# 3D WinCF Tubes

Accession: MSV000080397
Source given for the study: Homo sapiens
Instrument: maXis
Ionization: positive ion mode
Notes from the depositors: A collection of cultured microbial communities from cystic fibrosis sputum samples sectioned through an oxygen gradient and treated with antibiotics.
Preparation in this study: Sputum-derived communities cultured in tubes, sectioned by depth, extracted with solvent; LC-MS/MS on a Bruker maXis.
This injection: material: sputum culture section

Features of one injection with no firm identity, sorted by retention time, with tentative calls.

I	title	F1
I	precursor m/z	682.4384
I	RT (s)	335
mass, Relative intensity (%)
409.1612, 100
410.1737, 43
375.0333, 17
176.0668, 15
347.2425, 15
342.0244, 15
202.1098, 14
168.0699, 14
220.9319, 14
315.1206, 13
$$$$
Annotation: Formula candidates: C35H66NNaO8P+ 0.17.

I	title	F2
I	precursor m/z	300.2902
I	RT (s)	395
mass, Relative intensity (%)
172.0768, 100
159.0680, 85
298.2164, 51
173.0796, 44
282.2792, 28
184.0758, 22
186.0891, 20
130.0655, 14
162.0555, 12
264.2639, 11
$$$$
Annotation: C18H38NO2+; most likely C18H37NO2 as [M+H]+. No structure assigned. Some main peaks are unassigned, so the spectrum may be mixed.

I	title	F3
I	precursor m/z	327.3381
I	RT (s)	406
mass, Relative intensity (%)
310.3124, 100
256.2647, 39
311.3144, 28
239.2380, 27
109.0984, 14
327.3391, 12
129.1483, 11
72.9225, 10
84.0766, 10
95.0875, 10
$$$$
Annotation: C20H43N2O+; most likely C20H42N2O as [M+H]+. No structure assigned.

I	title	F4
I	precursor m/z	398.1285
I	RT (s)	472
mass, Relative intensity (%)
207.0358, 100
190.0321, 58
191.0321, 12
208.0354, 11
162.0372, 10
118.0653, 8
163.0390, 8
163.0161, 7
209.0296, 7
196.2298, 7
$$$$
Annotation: Small ions: 118.0653 C8H8N+.

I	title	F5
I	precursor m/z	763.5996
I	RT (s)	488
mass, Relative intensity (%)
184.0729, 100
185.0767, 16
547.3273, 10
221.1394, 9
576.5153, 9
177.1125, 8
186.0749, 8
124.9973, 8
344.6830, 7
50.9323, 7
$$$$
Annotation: C41H84N2O8P+; most likely C41H80NO8P as [M+NH4]+. No structure assigned.
Peaks:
- m/z 124.9973 C4HN2O3+
- m/z 184.0729 C5H15NO4P+

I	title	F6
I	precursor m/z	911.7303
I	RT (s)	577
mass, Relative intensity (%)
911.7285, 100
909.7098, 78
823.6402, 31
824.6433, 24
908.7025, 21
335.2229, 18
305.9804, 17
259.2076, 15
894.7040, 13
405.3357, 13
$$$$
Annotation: Precursor loses NH3 to 894.7040.

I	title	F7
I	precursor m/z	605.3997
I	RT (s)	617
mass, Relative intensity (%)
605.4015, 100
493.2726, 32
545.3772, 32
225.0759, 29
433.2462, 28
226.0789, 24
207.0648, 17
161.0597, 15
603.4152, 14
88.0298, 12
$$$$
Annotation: Best ion formula, uncertain: C33H58NaO8+. This scan alone may not settle the call.

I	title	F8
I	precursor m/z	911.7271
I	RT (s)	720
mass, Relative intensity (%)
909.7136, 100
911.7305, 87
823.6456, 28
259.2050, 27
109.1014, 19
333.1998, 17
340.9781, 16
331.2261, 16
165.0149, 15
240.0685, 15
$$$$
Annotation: Small ions: 109.1014 C8H13+.
